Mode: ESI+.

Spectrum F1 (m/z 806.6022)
+ 0-5%: 93.0696	95.0853	107.0855	119.0856	121.1012	320.3315	323.3509
++ 5-20%: 415.3210 [C27H43O3+]	417.3365 [C27H45O3+]	418.3081 [C22H45NO4P+]	420.3239 [C22H47NO4P+]	421.3276	422.3302
+++ 20-50%: 184.0735 [C5H15NO4P+]	385.2742 [C25H37O3+]	386.2773	387.2805
++++ 50-100%: 389.3052 [C25H41O3+]
ID: Tentative composition C47H85NO7P+. tR 60.6 min.

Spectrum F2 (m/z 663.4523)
+ 0-5%: 663.4540 [precursor]
++ 5-20%: 439.2029 [C26H32O4P+]
+++ 20-50%: 607.3908 [C38H56O4P+ loss of C4H8]
++++ 50-100%: 495.2656 [C30H40O4P+]	551.3286 [C34H48O4P+]
ID: [M+H]+ of C42H63O4P; probably Tris(2,4-di-tert-butylphenyl)phosphate, CC(C)(C)c1ccc(OP(=O)(Oc2ccc(C(C)(C)C)cc2C(C)(C)C)Oc2ccc(C(C)(C)C)cc2C(C)(C)C)c(C(C)(C)C)c1 or a near isomer. Likely class: Organic phosphoric acids and derivatives. tR 60.8 min.
Chance of each structure for C42H63O4P [M+H]+: 40% Tris(2,4-di-tert-butylphenyl)phosphate, CC(C)(C)c1ccc(OP(=O)(Oc2ccc(C(C)(C)C)cc2C(C)(C)C)Oc2ccc(C(C)(C)C)cc2C(C)(C)C)c(C(C)(C)C)c1; 4% tris(3,5-ditert-butylphenyl) phosphate, CC(C)(C)c1cc(OP(=O)(Oc2cc(C(C)(C)C)cc(C(C)(C)C)c2)Oc2cc(C(C)(C)C)cc(C(C)(C)C)c2)cc(C(C)(C)C)c1; 56% something else

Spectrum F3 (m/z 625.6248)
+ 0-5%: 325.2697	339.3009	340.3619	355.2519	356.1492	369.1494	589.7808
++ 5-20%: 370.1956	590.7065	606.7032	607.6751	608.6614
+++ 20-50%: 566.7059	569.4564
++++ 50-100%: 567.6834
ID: Likely inorganic or metal-containing ion. This scan alone may not settle the call. tR 60.4 min.

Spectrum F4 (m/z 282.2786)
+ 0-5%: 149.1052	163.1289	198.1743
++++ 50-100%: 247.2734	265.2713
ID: Tentative composition C18H36NO+. Some main peaks are unassigned, so the spectrum may be mixed. tR 61.1 min.

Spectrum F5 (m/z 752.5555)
+ 0-5%: 93.0696	107.0854 [C8H11+]	123.1168	149.1323	176.9926 [C3H7NaO5P+]	247.2421	289.2890 [C21H37+]	392.2923
++ 5-20%: 95.0852 [C7H11+]	97.0646 [C6H9O+]	97.1009 [C7H13+]	109.1010 [C8H13+]	121.1010 [C9H13+]	135.1169 [C10H15+]	145.9977 [C2H6NNaO3P+]	265.2526 [C18H33O+]	361.2735 [C23H37O3+]	414.2744 [C20H42NNaO4P+]	445.2693	629.5482 [C39H74NaO4+]	752.5560 [precursor]
+++ 20-50%: 307.2994 [C21H39O+]	441.2378 [C21H39NaO6P+]	589.5552	611.5377 [C39H72NaO3+]
++++ 50-100%: 120.9661	164.0083 [C2H8NNaO4P+]	709.5146 [C39H75NaO7P+ loss of C2H5N]
ID: Probably PE O-36:2, C41H80NO7P, as [M+Na]+. Another ion of the same compound would help confirm this. tR 60.9 min.

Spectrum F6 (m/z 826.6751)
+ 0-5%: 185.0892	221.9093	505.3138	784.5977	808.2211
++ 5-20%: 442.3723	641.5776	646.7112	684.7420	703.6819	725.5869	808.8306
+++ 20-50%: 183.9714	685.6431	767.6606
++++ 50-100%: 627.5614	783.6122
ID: Tentative composition C48H92NO9+. This scan alone may not settle the call. tR 60.5 min.

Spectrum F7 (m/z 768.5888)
+ 0-5%: 93.0695 [C7H9+]	135.1170 [C10H15+]	406.3085
++ 5-20%: 95.0853 [C7H11+]	109.1011 [C8H13+]	121.1011 [C9H13+]	294.3157 [C20H40N+]	307.2995 [C21H39O+]	341.3052 [C21H41O3+]	363.2899 [C23H39O3+]	391.3209 [C25H43O3+]	392.2924 [C20H43NO4P+]	585.5227 [C39H69O3+]	627.5321 [C41H71O4+]	768.5958 [precursor]
+++ 20-50%: 146.9819	563.5403 [C37H71O3+]	709.5148 [C41H74O7P+ loss of C3H9N]
++++ 50-100%: 184.0734 [C5H15NO4P+]	377.3050 [C24H41O3+]
ID: Tentative composition C44H83NO7P+. This scan alone may not settle the call. tR 61.1 min.

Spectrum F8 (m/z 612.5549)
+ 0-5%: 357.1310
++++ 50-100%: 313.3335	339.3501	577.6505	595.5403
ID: Tentative composition C37H74NO5+. This scan alone may not settle the call. Some main peaks are unassigned, so the spectrum may be mixed. tR 61.2 min.

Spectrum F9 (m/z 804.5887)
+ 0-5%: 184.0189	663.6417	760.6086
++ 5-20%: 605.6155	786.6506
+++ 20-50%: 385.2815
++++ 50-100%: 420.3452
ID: Composition C47H83NO7P+; not identified further. This scan alone may not settle the call. tR 60.6 min.

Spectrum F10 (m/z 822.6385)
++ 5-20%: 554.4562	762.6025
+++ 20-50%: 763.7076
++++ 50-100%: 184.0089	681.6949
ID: Tentative composition C48H89NO7P+. This scan alone may not settle the call. tR 60.9 min.

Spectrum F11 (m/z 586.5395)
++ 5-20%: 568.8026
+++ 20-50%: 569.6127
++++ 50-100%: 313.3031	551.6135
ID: Tentative composition C35H72NO5+. Some main peaks are unassigned, so the spectrum may be mixed. tR 61.0 min.

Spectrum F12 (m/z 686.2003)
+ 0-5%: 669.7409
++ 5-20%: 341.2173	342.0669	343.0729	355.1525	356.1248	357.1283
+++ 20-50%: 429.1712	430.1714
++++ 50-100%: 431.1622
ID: Likely siloxane background ion. This scan alone may not settle the call. tR 61.2 min.

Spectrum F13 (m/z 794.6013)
+ 0-5%: 93.0697 [C7H9+]	107.0855 [C8H11+]	124.9998	149.1325	589.5553	611.5380
++ 5-20%: 95.0853 [C7H11+]	97.0646 [C6H9O+]	97.1010 [C7H13+]	109.1011 [C8H13+]	121.1012 [C9H13+]	135.1169 [C10H15+]	279.2684 [C19H35O+]	735.5300 [C41H77NaO7P+ loss of C3H9N]
+++ 20-50%: 307.2997 [C21H39O+]
++++ 50-100%: 146.9819 [C2H5NaO4P+]	184.0735
ID: Tentatively the lipid PC O-36:2 (C44H86NO7P, [M+Na]+). tR 61.0 min.

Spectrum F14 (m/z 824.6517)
++ 5-20%: 184.9035	641.6627
++++ 50-100%: 183.9706	683.6669 [C47H87O2+]	765.5782 [C45H82O7P+ loss of C3H9N]
ID: Tentative composition C48H91NO7P+. Likely class: Glycerophospholipids. This scan alone may not settle the call. tR 60.7 min.

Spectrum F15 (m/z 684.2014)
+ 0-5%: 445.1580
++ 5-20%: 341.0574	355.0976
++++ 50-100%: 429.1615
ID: Likely siloxane background ion. This scan alone may not settle the call. tR 61.2 min.

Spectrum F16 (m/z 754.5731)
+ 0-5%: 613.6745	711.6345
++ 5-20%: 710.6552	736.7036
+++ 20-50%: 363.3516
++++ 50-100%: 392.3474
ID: Composition C43H81NO7P+; not identified further. This scan alone may not settle the call. tR 60.6 min.

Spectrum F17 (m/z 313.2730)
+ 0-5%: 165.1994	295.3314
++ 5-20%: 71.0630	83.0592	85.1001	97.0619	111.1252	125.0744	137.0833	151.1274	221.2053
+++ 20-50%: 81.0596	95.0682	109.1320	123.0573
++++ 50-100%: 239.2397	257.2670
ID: Tentative composition C19H37O3+. This scan alone may not settle the call. tR 61.0 min.

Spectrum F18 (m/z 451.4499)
++ 5-20%: 103.0752 [C5H11O2+]	107.0854 [C8H11+]	117.0909 [C6H13O2+]	121.1011 [C9H13+]	125.0960 [C8H13O+]	125.1324 [C9H17+]	135.1169 [C10H15+]	137.1325 [C10H17+]	139.1117 [C9H15O+]	149.1324 [C11H17+]	153.1274 [C10H17O+]	163.1482 [C12H19+]	167.1430 [C11H19O+]	177.1639 [C13H21+]	181.1587 [C12H21O+]	201.1850 [C12H25O2+]	229.2160 [C14H29O2+]	243.2314 [C15H31O2+]	257.2479 [C16H33O2+]	271.2632 [C17H35O2+]	299.2950 [C19H39O2+]
+++ 20-50%: 97.1009 [C7H13+]	109.1010 [C8H13+]	111.1167 [C8H15+]	123.1168 [C9H15+]
++++ 50-100%: 95.0852 [C7H11+]	397.4038 [C26H53O2+ loss of C4H6]	451.4514 [precursor]
ID: Tentative composition C30H59O2+. Another ion of the same compound would help confirm this. tR 61.3 min.

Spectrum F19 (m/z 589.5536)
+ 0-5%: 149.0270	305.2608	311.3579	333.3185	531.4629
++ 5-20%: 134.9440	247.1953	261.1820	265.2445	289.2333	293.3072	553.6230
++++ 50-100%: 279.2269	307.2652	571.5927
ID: Composition C39H73O3+; not identified further. This scan alone may not settle the call. tR 60.6 min.

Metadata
Source: Homo sapiens
Mass spectrometer: LTQ Orbitrap Velos
Treatment: icMERS-CoV infection
Time: 7 hours
Method: lipidomics, positive mode
Material: Calu-3 2B4 cells
Data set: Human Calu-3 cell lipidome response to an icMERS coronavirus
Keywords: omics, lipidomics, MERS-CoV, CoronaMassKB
